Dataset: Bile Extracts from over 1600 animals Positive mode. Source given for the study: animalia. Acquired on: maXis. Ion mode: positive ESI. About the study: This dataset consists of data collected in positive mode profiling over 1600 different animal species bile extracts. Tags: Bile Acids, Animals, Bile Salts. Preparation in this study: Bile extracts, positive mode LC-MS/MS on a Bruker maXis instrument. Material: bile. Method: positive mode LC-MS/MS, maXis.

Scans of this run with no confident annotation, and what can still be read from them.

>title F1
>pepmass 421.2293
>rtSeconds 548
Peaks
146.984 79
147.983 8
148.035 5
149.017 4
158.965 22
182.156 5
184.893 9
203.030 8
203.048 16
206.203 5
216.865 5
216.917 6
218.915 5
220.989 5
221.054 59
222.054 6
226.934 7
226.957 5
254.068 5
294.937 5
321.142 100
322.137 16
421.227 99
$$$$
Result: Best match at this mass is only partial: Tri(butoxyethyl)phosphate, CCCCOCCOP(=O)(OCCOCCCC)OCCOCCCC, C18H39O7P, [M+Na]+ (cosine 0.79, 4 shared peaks). No formula scored well.

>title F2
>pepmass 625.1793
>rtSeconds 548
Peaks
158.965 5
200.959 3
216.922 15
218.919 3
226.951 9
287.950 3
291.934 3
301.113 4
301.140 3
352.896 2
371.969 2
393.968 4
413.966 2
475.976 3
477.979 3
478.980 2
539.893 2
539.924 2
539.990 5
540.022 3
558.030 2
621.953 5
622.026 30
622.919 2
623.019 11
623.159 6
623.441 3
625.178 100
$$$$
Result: Ion formula probably C28H33O16+. A better scan would help confirm this.

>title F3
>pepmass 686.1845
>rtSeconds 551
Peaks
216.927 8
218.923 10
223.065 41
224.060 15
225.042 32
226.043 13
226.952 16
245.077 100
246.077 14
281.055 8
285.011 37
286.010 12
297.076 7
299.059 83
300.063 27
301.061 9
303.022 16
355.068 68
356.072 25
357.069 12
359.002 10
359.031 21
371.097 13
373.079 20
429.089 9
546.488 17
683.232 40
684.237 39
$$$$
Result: Likely siloxane background ion. A better scan would help confirm this.

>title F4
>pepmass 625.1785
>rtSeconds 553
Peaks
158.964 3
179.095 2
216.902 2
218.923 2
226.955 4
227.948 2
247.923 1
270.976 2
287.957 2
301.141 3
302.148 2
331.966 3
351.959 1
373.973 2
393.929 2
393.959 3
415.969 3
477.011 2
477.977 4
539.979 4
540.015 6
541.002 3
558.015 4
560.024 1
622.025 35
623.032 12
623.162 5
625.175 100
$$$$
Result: Ion formula probably C28H33O16+. A better scan would help confirm this.

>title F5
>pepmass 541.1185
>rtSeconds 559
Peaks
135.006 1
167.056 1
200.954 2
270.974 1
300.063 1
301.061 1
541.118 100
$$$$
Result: Likely siloxane background ion. A better scan would help confirm this.

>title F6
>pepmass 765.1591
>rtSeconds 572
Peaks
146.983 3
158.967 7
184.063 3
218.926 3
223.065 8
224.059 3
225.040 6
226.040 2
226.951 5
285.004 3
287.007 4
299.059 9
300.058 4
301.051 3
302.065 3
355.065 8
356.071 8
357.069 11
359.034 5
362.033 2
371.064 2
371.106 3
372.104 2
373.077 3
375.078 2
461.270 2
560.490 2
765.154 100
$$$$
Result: Likely siloxane background ion. A better scan would help confirm this.

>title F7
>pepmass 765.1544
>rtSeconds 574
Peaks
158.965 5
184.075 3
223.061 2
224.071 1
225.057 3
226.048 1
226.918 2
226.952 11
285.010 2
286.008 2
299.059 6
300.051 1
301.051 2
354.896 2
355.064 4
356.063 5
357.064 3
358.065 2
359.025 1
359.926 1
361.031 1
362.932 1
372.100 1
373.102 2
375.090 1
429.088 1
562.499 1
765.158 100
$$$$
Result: Likely siloxane background ion. A better scan would help confirm this.

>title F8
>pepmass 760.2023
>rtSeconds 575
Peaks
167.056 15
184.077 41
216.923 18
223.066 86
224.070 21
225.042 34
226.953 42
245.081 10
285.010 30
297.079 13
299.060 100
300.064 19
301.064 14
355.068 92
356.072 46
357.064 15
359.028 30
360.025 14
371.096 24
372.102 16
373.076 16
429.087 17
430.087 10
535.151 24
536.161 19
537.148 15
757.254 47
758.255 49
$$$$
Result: Likely siloxane background ion.

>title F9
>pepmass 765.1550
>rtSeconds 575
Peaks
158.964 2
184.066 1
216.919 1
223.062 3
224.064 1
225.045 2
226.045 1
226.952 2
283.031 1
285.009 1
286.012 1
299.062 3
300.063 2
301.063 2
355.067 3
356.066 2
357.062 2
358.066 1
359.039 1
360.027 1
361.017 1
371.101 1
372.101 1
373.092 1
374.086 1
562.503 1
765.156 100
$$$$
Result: Likely siloxane background ion.

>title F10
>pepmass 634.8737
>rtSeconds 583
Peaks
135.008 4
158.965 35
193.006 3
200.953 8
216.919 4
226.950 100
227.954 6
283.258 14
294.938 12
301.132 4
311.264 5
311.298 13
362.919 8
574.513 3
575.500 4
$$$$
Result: Likely inorganic or metal-containing ion. A better scan would help confirm this.

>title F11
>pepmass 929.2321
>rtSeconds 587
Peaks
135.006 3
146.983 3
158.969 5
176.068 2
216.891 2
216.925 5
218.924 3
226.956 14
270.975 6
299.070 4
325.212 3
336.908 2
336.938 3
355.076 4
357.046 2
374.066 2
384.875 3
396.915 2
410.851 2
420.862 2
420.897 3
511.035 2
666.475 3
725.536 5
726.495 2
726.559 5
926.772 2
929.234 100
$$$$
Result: Likely siloxane background ion. A better scan would help confirm this.

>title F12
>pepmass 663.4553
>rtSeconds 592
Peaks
200.952 2
226.950 3
256.974 2
307.109 3
363.171 2
383.141 12 = C22H24O4P+
439.091 3
439.162 9
439.205 30 = C26H32O4P+
440.203 9
495.262 100 = C30H40O4P+
496.189 5
496.265 37
497.272 4
551.220 3
551.326 52 = C34H48O4P+
552.329 20
553.328 4
607.291 3
607.386 23 = C38H56O4P+
608.404 8
663.458 6 = C42H64O4P+ precursor
$$$$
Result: Likely Tris(2,4-di-tert-butylphenyl)phosphate, CC(C)(C)c1ccc(OP(=O)(Oc2ccc(C(C)(C)C)cc2C(C)(C)C)Oc2ccc(C(C)(C)C)cc2C(C)(C)C)c(C(C)(C)C)c1 (C42H63O4P, [M+H]+). Class: Organic phosphoric acids and derivatives.
Chance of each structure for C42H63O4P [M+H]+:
83% Tris(2,4-di-tert-butylphenyl)phosphate, CC(C)(C)c1ccc(OP(=O)(Oc2ccc(C(C)(C)C)cc2C(C)(C)C)Oc2ccc(C(C)(C)C)cc2C(C)(C)C)c(C(C)(C)C)c1
17% other

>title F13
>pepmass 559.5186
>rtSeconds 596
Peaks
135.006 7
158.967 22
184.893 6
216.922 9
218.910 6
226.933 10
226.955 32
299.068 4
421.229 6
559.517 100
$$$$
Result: Likely inorganic or metal-containing ion.

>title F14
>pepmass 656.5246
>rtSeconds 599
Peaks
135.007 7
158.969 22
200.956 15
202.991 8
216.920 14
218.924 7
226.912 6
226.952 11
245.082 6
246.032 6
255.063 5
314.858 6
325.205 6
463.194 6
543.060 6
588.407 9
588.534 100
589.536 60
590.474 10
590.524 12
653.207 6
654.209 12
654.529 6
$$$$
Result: Likely inorganic or metal-containing ion. A better scan would help confirm this.

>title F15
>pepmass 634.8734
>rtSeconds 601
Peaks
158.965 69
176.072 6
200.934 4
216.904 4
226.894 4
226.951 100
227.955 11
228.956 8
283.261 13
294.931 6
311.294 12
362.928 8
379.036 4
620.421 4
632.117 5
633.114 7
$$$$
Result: Likely inorganic or metal-containing ion.

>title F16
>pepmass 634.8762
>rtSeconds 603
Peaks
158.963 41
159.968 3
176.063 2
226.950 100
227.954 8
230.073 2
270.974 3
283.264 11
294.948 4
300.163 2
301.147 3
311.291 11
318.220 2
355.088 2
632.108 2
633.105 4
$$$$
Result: Likely inorganic or metal-containing ion.

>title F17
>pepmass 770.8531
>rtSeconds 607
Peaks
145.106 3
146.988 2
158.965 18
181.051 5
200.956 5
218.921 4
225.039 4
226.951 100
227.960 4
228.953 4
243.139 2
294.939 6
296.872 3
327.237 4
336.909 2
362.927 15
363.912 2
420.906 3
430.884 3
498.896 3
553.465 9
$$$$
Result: Probably not a sample metabolite as such: salt cluster ion, C11H7O18F6Na10+.

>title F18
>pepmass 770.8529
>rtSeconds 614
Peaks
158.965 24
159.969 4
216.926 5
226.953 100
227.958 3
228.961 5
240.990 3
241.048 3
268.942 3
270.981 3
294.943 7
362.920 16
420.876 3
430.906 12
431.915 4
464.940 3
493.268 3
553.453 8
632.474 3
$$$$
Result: Probably not a sample metabolite as such: salt cluster ion, C11H7O18F6Na10+. A better scan would help confirm this.

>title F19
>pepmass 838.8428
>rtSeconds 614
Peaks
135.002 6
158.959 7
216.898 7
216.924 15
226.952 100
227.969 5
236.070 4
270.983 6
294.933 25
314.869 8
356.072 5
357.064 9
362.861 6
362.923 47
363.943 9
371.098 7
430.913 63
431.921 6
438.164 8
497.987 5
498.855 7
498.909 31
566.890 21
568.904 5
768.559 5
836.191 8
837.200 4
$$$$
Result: Probably not a sample metabolite as such: salt cluster ion, C12H12O24Na13+. A better scan would help confirm this.
